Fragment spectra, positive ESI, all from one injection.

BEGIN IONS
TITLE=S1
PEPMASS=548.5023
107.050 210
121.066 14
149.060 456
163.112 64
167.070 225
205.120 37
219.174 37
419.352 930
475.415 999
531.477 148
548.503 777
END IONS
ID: Likely Irganox 1076, CCCCCCCCCCCCCCCCCCOC(=O)CCc1cc(C(C)(C)C)c(O)c(C(C)(C)C)c1 or a close isomer (C35H62O3, [M+NH4]+). RT 494 s.
Fragment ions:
107.050 C7H7O+
149.060 C9H9O2+
163.112 C11H15O+
167.070 C9H11O3+
419.352 C27H47O3+
475.415 C31H55O3+ (loss of C4H11N)
531.477 C35H63O3+ (loss of NH3)
548.503 C35H66NO3+ (precursor)
Candidates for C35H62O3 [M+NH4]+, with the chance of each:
Irganox 1076, CCCCCCCCCCCCCCCCCCOC(=O)CCc1cc(C(C)(C)C)c(O)c(C(C)(C)C)c1 0.39
octadecyl 3-(2,3-ditert-butyl-4-hydroxyphenyl)propanoate, CCCCCCCCCCCCCCCCCCOC(=O)CCc1ccc(O)c(C(C)(C)C)c1C(C)(C)C 0.03
none of these 0.58

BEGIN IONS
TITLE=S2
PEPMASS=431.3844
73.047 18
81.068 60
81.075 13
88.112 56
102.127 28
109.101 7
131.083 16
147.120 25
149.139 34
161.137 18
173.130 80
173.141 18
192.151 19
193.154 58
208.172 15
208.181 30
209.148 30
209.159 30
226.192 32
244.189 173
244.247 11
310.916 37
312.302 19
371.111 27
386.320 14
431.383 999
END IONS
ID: Low-mass fragments fit 102.127 C6H16N+, 88.112 C5H14N+. RT 180 s.

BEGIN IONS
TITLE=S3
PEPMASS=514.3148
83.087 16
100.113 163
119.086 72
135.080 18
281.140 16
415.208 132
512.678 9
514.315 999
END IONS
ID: Low-mass fragments fit 119.086 C9H11+, 100.113 C6H14N+. RT 33 s.

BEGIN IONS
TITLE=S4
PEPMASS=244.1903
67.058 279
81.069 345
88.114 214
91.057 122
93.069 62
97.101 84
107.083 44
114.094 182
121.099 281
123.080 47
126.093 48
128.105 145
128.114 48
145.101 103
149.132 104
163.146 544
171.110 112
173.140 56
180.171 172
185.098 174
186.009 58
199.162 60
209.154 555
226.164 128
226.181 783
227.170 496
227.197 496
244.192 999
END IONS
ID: C13H26NO3+; most likely C13H25NO3 as [M+H]+. No structure assigned. RT 179 s.

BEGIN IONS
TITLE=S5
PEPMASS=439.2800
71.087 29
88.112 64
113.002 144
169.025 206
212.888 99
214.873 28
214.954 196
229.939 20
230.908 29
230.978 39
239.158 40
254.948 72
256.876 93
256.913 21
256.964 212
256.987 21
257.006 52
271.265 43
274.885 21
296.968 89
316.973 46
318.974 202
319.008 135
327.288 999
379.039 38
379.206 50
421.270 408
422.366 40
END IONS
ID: C21H44O7P+; most likely C21H43O7P as [M+H]+. No structure assigned. A better scan would help confirm this. RT 94 s.
Fragment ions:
271.265 C17H35O2+
327.288 C20H39O3+
421.270 C21H42O6P+ (loss of H2O)
Candidates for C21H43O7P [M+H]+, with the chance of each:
CCCCCCCCCCCCCCCCC(=O)OCC(O)COP(=O)(O)OC (in silico) 0.11
none of these 0.89

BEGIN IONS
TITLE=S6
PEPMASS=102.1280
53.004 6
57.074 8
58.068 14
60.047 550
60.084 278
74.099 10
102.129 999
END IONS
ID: Tentative composition C6H16N+. RT 141 s.

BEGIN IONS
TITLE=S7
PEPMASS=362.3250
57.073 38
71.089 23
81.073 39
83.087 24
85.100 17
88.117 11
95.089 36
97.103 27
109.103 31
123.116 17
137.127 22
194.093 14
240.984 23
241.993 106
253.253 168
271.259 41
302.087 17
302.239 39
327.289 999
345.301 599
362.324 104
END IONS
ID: A weak lead: MG 17:0, C20H40O4, [M+NH4]+. This ion alone may not settle the call. RT 195 s.
Fragment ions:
253.253 C17H33O+
327.289 C20H39O3+ (loss of H2O + NH3)
345.301 C20H41O4+ (loss of NH3)
362.324 C20H44NO4+ (precursor)

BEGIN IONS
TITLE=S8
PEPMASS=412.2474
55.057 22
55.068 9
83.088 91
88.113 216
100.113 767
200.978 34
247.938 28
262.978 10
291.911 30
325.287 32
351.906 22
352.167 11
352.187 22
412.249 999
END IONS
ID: Low-mass fragments fit 100.113 C6H14N+, 88.113 C5H14N+. Tentative formulas, best first: C25H34NO4+, score 0.46. RT 63 s.

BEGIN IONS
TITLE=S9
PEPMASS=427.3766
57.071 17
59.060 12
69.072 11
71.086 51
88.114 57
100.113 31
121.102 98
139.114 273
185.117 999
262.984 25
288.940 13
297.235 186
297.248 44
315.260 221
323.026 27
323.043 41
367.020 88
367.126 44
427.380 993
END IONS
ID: C26H51O4+; most likely C26H50O4 as [M+H]+. No structure assigned. A better scan would help confirm this. RT 334 s.
Fragment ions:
71.086 C5H11+
121.102 C9H13+
185.117 C10H17O3+
427.380 C26H51O4+ (precursor)
Candidates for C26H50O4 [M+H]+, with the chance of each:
bis (2ethylhexyl) sebacate, CCCCC(CC)COC(=O)CCCCCCCCC(=O)OCC(CC)CCCC 0.12
Dioctyl sebacate, CCCCCCCCOC(=O)CCCCCCCCC(=O)OCCCCCCCC 0.06
none of these 0.82

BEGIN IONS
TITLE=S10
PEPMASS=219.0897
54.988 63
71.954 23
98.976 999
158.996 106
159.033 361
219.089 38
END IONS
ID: Likely metal adduct ion. RT 1090 s.

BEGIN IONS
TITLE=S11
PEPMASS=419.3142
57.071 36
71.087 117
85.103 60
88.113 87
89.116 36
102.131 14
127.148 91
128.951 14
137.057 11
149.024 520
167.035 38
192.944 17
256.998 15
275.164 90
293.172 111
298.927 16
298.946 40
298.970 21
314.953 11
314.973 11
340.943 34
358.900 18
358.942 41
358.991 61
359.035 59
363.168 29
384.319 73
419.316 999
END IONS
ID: Tentative composition C26H43O4+. This spectrum alone may not be enough to confirm it. RT 257 s.
Fragment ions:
127.148 C9H19+
149.024 C8H5O3+
167.035 C8H7O4+
275.164 C17H23O3+
419.316 C26H43O4+ (precursor)
Candidates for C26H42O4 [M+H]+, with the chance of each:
Diisononyl phthalate, CC(C)CCCCCCOC(=O)c1ccccc1C(=O)OCCCCCCC(C)C 0.21
Bis(3,5,5-trimethylhexyl) phthalate, CC(CCOC(=O)c1ccccc1C(=O)OCCC(C)CC(C)(C)C)CC(C)(C)C 0.05
none of these 0.74

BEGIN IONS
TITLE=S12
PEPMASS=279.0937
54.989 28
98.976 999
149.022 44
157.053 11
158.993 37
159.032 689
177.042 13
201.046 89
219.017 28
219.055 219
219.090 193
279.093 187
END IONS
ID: Likely metal adduct ion. RT 1104 s.

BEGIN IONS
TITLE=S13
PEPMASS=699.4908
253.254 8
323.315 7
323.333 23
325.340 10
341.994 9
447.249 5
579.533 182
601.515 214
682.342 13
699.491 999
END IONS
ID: C37H73NaO8P+; most likely C37H73O8P as [M+Na]+. No structure assigned. RT 459 s.
Fragment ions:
323.333 C22H43O+
579.533 C35H72NaO4+
601.515 C37H70NaO4+ (loss of H3PO4)
699.491 C37H73NaO8P+ (precursor)

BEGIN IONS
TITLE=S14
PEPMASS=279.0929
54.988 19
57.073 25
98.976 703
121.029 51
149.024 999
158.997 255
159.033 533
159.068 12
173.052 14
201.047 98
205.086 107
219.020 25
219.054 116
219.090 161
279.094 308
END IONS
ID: Composition C18H16OP+; not identified further. Some main peaks are unassigned, so the spectrum may be mixed. RT 66 s.

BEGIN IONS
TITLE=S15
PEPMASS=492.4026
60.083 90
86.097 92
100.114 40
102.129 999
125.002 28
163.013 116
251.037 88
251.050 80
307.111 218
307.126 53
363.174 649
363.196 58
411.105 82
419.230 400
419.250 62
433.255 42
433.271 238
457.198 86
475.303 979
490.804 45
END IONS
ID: Low-mass fragments fit 102.129 C6H16N+, 86.097 C5H12N+. RT 180 s.

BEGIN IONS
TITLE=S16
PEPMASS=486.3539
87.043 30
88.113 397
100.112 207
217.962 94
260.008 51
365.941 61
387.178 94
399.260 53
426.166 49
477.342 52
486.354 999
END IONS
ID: Low-mass fragments fit 100.112 C6H14N+, 88.113 C5H14N+, 87.043 C4H7O2+. RT 78 s.

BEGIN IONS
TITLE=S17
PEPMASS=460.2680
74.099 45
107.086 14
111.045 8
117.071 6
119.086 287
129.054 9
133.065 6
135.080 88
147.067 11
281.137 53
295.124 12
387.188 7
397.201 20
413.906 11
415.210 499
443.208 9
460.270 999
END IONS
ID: Tentative composition C26H38NO6+. RT 32 s.
Fragment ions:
119.086 C9H11+
135.080 C9H11O+
281.137 C15H21O5+
397.201 C24H29O5+ (loss of C2H9NO)
415.210 C24H31O6+ (loss of C2H7N)
460.270 C26H38NO6+ (precursor)

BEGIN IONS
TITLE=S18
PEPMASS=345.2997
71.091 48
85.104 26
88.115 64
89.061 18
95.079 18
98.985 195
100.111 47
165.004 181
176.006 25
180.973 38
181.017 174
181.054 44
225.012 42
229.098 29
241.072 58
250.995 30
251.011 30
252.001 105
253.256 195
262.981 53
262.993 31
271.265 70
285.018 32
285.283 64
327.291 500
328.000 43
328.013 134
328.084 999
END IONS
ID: Composition C20H41O4+; not identified further. A better scan would help confirm this. Some main peaks are unassigned, so the spectrum may be mixed. RT 195 s.

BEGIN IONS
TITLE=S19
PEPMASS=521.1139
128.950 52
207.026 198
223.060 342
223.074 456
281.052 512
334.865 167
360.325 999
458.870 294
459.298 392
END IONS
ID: Likely siloxane background ion. A better scan would help confirm this. RT 267 s.

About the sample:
Organism or sample type: Rattus norvegicus
Sample: material: lipid standards; method: RP LC-QTOF
Title: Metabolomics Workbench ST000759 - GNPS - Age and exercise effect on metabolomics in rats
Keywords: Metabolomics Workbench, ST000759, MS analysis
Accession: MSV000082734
